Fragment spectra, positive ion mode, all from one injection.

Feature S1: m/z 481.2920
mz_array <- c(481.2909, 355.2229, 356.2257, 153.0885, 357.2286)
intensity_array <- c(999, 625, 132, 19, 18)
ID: C28H42NaO5+; most likely C28H42O5 as [M+Na]+. No structure assigned. Elutes at 7.3 min.
Ranked candidates for C28H42O5 [M+Na]+: Chaxine B, CC(C)C(C)C=CC(C)C1CCC2C(=CC(=O)OC3(C)CCC(O)CC3=O)C(=O)CCC21C (0.30); CC(C)C(C)C=CC(C)C1CCC2C(=CC(=O)OC3CCC(C)(O)C(=O)C3)C(=O)CCC21C (0.03); not listed (0.67)
Peak assignments: 355.2229: C21H32NaO3+ (C7H10O2 lost); 481.2909: precursor

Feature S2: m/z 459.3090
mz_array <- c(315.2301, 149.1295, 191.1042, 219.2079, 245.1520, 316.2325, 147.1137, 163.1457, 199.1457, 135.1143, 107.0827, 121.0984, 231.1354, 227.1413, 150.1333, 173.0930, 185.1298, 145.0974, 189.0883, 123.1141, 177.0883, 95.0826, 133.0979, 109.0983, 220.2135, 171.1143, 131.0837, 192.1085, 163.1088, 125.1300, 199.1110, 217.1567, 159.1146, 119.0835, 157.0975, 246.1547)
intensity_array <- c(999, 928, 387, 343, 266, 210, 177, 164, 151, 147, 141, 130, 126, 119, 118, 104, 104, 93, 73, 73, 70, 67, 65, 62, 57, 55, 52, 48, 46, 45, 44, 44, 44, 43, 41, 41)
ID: Tentative composition C28H43O5+. This scan alone may not settle the call. Some main peaks are unassigned, so the spectrum may be mixed. Elutes at 7.3 min.

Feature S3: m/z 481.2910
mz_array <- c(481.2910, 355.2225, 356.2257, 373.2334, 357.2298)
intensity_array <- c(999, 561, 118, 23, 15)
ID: C28H42NaO5+; most likely C28H42O5 as [M+Na]+. No structure assigned. Class: Prenol lipids. Elutes at 7.3 min.
Ranked candidates for C28H42O5 [M+Na]+: Chaxine B, CC(C)C(C)C=CC(C)C1CCC2C(=CC(=O)OC3(C)CCC(O)CC3=O)C(=O)CCC21C (0.30); CC(C)C(C)C=CC(C)C1CCC2C(=CC(=O)OC3CCC(C)(O)C(=O)C3)C(=O)CCC21C (0.05); not listed (0.65)
Peak assignments: 355.2225: C21H32NaO3+ (C7H10O2 lost); 373.2334: C21H34NaO4+ (C7H8O lost); 481.2910: precursor

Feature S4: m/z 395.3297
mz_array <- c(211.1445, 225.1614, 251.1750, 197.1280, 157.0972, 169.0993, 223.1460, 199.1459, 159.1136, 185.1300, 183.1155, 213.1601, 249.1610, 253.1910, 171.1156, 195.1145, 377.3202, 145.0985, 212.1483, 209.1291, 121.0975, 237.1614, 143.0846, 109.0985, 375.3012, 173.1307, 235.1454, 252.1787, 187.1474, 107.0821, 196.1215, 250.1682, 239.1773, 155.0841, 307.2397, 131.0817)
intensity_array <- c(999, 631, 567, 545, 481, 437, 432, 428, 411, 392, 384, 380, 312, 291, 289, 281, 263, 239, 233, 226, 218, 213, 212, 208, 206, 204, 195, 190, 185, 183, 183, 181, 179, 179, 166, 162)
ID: Tentative composition C28H43O+. Another ion of the same compound would help confirm this. Some main peaks are unassigned, so the spectrum may be mixed. Elutes at 7.2 min.

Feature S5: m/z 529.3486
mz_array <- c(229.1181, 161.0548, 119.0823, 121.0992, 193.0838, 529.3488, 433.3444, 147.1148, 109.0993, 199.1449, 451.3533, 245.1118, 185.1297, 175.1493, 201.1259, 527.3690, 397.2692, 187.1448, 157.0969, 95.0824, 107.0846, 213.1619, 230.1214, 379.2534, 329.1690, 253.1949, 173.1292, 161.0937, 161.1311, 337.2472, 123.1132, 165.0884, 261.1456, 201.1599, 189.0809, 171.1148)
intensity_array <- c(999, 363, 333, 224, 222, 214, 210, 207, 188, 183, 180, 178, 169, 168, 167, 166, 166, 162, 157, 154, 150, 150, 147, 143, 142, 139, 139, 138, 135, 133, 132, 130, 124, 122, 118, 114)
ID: Tentative composition C30H50NaO6+. Elutes at 7.2 min.
Peak assignments: 107.0846: C8H11+; 161.0937: C9H14NaO+; 165.0884: C8H14NaO2+; 193.0838: C9H14NaO3+; 201.1259: C12H18NaO+; 253.1949: C19H25+; 261.1456: C14H22NaO3+; 397.2692: C24H38NaO3+ (C6H12O3 lost); 433.3444: C29H46NaO+ (CH4O5 lost); 451.3533: C29H48NaO2+ (CH2O4 lost); 529.3488: precursor

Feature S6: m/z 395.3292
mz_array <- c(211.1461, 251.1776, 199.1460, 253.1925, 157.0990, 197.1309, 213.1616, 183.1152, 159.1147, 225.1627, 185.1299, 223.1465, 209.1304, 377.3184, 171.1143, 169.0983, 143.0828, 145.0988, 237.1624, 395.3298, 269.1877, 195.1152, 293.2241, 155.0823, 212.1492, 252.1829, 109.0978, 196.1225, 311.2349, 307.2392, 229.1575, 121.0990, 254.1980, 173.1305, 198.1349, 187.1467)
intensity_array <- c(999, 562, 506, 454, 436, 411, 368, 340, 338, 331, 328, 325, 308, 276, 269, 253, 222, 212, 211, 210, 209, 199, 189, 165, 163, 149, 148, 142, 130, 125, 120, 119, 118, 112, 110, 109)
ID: Tentative composition C28H43O+. Another ion of the same compound would help confirm this. Elutes at 7.2 min.

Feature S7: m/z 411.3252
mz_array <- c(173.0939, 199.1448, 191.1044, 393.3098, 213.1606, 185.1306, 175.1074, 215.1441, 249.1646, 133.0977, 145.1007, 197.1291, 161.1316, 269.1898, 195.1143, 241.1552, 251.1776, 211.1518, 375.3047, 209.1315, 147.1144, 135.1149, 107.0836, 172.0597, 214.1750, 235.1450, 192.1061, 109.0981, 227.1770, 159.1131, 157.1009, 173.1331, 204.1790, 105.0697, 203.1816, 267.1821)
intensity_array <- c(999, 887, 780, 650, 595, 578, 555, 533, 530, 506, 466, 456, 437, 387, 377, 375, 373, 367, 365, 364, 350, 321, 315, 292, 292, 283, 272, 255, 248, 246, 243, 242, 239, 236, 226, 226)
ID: Tentative composition C28H43O2+. Some main peaks are unassigned, so the spectrum may be mixed. Elutes at 7.5 min.

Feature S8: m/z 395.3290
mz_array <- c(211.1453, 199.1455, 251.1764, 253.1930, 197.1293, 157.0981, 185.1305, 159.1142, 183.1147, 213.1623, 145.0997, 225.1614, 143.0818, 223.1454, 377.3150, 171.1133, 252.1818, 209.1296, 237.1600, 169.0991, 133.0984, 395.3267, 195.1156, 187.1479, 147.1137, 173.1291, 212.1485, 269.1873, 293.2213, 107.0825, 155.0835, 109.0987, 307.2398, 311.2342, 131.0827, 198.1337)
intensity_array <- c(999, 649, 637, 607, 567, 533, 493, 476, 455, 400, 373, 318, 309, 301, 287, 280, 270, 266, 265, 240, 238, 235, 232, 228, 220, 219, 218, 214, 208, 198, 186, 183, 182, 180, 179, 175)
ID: Tentative composition C28H43O+. Another ion of the same compound would help confirm this. Some main peaks are unassigned, so the spectrum may be mixed. Elutes at 7.2 min.

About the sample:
Source: Atta texana
MS platform: maXis
Run details: setting: fungus garden layer A; material: fungus garden; extract: dichloromethane-methanol (2:1); method: C18 reversed phase LC, maXis Q-TOF, ESI positive
Dataset: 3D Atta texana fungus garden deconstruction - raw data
